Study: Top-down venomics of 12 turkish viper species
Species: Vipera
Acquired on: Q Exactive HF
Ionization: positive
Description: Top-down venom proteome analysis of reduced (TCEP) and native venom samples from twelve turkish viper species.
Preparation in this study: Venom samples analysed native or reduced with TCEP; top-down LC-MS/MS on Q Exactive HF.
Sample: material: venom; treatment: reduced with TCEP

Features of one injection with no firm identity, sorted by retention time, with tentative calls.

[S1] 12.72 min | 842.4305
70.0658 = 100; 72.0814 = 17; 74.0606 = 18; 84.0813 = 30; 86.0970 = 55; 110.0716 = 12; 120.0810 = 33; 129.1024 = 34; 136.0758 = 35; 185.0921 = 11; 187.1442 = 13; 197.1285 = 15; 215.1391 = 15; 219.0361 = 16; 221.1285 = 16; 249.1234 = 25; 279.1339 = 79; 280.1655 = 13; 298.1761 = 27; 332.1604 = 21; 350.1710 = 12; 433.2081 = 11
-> Low-mass fragments fit 136.0758 C8H10NO+, 120.0810 C8H10N+, 86.0970 C5H12N+. Formula: undetermined. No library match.

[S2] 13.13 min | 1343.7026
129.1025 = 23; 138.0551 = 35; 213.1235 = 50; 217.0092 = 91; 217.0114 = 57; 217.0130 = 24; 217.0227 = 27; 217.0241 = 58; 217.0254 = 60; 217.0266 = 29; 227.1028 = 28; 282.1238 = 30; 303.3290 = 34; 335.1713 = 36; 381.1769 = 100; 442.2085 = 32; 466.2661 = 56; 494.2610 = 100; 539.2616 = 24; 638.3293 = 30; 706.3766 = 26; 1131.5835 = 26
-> Low-mass fragments fit 138.0551 C7H8NO2+. Formula: undetermined. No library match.

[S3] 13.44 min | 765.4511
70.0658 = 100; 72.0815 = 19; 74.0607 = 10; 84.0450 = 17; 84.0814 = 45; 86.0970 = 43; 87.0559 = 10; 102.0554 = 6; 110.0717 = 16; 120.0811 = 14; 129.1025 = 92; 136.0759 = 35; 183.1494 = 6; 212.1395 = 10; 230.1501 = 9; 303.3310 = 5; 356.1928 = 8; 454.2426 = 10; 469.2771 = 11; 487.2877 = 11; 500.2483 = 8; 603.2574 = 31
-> Likely formula C36H60N8O10 ([M+H]+, ion C36H61N8O10+). A better scan would help confirm this. Confidence 0.85.

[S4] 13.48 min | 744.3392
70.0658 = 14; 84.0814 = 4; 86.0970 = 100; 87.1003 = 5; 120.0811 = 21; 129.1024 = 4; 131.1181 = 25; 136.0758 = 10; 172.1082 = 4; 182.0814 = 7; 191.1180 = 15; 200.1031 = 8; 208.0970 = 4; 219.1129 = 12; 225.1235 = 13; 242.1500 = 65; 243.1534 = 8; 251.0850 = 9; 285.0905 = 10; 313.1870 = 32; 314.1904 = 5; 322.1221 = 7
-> Low-mass fragments fit 131.1181 C6H15N2O+, 120.0811 C8H10N+, 86.0970 C5H12N+. Formula: undetermined. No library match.

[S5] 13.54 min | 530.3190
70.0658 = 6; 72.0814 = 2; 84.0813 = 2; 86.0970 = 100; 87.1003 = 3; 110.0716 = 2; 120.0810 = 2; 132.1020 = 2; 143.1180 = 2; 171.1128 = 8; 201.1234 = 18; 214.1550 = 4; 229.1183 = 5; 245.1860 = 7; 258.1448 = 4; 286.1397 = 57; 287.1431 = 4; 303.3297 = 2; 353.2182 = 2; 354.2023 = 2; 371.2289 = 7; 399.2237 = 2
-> Low-mass fragments fit 171.1128 C8H15N2O2+, 86.0970 C5H12N+. Formula: undetermined. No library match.

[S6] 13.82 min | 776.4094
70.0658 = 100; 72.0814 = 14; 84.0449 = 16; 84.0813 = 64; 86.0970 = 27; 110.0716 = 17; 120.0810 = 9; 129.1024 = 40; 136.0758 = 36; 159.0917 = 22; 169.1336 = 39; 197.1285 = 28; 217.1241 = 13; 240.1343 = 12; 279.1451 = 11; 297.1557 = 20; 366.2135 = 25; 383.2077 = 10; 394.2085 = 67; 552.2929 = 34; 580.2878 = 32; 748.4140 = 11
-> Neutral losses: CO to 748.4140. Low-mass fragments fit 169.1336 C9H17N2O+, 136.0758 C8H10NO+, 84.0813 C5H10N+. Formula: undetermined. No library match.

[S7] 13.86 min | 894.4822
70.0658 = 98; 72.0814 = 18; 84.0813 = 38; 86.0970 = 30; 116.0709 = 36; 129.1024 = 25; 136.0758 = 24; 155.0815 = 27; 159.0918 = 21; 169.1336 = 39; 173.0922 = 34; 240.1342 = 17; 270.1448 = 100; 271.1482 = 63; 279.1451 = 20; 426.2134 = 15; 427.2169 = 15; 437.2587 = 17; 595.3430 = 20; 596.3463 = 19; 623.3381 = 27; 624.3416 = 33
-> Low-mass fragments fit 169.1336 C9H17N2O+, 116.0709 C5H10NO2+, 84.0813 C5H10N+. Formula: undetermined. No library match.

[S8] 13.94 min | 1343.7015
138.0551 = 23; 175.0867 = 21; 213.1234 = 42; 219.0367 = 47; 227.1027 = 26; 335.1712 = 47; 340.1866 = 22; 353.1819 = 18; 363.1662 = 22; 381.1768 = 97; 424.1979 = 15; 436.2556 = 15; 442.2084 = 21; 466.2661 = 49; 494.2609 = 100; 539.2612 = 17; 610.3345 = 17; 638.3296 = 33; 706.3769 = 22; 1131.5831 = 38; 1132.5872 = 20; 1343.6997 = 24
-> Low-mass fragments fit 138.0551 C7H8NO2+. Formula: undetermined. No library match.

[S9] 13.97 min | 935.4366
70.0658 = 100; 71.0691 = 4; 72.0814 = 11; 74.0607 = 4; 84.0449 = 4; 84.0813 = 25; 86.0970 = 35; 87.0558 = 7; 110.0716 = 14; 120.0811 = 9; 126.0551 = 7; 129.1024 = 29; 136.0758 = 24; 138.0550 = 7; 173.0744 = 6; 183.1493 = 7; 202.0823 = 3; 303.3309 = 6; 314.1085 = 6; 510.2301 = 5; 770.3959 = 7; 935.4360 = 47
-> Low-mass fragments fit 136.0758 C8H10NO+, 86.0970 C5H12N+, 84.0813 C5H10N+. Formula: undetermined. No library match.

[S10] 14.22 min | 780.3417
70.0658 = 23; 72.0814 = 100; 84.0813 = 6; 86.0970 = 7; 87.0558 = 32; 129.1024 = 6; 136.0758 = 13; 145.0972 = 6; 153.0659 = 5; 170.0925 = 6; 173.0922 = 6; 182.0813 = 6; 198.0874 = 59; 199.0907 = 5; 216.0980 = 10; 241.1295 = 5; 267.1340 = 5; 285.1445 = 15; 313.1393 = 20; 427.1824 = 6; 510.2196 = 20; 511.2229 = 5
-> Low-mass fragments fit 136.0758 C8H10NO+, 87.0558 C3H7N2O+, 86.0970 C5H12N+. Formula: undetermined. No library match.

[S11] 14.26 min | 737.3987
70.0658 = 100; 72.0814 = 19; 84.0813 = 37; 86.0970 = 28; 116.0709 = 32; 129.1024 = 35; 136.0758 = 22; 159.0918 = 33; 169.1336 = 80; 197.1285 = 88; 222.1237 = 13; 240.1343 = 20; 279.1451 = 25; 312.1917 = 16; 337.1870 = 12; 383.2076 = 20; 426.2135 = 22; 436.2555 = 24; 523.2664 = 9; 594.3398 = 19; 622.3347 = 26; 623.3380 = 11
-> Low-mass fragments fit 169.1336 C9H17N2O+, 159.0918 C10H11N2+, 84.0813 C5H10N+. Formula: undetermined. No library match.

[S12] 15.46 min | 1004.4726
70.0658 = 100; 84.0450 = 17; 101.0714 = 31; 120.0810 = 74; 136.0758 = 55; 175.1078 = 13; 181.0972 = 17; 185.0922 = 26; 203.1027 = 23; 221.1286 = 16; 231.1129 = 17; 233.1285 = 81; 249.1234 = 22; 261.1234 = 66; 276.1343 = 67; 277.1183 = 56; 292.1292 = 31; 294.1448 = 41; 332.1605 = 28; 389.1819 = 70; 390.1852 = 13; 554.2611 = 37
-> Low-mass fragments fit 136.0758 C8H10NO+, 120.0810 C8H10N+, 101.0714 C4H9N2O+. Formula: undetermined. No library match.

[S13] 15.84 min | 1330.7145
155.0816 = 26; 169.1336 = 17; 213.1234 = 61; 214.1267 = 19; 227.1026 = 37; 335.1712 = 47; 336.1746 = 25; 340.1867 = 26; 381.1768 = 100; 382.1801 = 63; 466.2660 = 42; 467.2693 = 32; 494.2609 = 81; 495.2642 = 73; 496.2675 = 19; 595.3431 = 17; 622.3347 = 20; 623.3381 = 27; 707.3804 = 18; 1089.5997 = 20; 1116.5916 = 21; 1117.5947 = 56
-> Low-mass fragments fit 169.1336 C9H17N2O+, 155.0816 C7H11N2O2+. Formula: undetermined. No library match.

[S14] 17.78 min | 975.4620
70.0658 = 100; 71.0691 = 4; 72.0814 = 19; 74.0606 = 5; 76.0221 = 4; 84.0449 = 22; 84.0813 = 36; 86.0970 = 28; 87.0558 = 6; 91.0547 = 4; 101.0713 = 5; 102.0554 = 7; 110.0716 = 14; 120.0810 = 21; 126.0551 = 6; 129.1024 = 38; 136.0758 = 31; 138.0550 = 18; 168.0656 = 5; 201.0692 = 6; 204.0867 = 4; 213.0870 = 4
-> Low-mass fragments fit 136.0758 C8H10NO+, 86.0970 C5H12N+, 84.0813 C5H10N+. Formula: undetermined. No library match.

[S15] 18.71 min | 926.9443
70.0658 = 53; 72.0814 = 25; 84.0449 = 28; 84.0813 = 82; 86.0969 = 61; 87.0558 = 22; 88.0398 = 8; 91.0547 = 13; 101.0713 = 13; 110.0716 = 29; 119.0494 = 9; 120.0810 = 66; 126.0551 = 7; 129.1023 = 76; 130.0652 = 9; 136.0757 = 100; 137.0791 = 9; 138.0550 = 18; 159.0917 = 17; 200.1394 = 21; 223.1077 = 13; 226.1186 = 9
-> Low-mass fragments fit 136.0757 C8H10NO+, 120.0810 C8H10N+, 84.0813 C5H10N+. Formula: undetermined. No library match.

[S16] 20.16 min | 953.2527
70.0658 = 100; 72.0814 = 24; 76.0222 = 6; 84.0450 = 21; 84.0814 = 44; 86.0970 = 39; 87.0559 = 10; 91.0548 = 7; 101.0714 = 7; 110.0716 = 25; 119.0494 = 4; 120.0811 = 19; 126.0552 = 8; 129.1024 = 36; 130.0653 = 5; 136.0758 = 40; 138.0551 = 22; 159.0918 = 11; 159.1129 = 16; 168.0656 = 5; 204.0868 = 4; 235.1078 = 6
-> Low-mass fragments fit 136.0758 C8H10NO+, 86.0970 C5H12N+, 84.0814 C5H10N+. Formula: undetermined. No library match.

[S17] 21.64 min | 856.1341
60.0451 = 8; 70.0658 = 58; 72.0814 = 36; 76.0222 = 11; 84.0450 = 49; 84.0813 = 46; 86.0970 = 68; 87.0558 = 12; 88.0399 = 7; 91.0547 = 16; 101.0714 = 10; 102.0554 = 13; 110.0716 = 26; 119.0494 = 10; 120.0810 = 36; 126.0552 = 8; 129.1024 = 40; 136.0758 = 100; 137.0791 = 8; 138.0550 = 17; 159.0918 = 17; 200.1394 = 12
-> Low-mass fragments fit 136.0758 C8H10NO+, 86.0970 C5H12N+, 84.0450 C4H6NO+. Formula: undetermined. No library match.

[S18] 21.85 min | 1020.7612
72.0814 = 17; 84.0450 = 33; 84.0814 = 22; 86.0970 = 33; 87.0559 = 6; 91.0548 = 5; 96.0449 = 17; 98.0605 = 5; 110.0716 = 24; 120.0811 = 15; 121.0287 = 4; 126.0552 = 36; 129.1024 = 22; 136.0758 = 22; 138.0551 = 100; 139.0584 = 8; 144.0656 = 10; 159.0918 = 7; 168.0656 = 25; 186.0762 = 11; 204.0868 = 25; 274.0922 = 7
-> Low-mass fragments fit 138.0551 C7H8NO2+, 126.0552 C6H8NO2+, 86.0970 C5H12N+. Formula: undetermined. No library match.

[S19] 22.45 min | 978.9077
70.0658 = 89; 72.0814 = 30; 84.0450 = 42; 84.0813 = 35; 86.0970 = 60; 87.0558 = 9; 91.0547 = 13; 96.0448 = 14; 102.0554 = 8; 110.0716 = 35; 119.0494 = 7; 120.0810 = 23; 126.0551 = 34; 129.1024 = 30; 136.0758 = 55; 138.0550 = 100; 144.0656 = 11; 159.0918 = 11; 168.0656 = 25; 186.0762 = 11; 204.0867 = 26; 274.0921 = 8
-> Low-mass fragments fit 138.0550 C7H8NO2+, 136.0758 C8H10NO+, 86.0970 C5H12N+. Formula: undetermined. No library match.

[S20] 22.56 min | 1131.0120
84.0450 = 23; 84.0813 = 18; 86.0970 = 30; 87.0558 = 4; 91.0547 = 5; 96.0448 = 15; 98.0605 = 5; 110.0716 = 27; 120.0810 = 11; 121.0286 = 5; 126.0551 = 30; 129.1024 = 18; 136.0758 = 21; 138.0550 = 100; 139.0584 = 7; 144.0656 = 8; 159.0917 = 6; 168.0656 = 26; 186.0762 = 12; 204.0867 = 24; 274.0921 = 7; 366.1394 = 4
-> Low-mass fragments fit 138.0550 C7H8NO2+, 126.0551 C6H8NO2+, 86.0970 C5H12N+. Formula: undetermined. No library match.

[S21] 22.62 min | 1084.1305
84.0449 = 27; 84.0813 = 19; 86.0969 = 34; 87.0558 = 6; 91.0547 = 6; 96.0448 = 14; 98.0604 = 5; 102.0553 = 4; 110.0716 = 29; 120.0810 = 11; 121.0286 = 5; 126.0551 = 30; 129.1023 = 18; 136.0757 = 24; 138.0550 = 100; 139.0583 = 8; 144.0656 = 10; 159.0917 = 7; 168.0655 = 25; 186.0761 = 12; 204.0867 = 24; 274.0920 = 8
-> Low-mass fragments fit 138.0550 C7H8NO2+, 126.0551 C6H8NO2+, 86.0969 C5H12N+. Formula: undetermined. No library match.

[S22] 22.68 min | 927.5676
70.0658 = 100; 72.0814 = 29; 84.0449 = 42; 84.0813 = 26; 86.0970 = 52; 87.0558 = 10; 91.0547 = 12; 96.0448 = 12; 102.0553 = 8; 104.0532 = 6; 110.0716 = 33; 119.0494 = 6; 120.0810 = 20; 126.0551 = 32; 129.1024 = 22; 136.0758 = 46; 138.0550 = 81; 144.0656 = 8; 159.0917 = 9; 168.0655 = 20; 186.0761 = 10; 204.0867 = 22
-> Low-mass fragments fit 138.0550 C7H8NO2+, 136.0758 C8H10NO+, 86.0970 C5H12N+. Formula: undetermined. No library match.
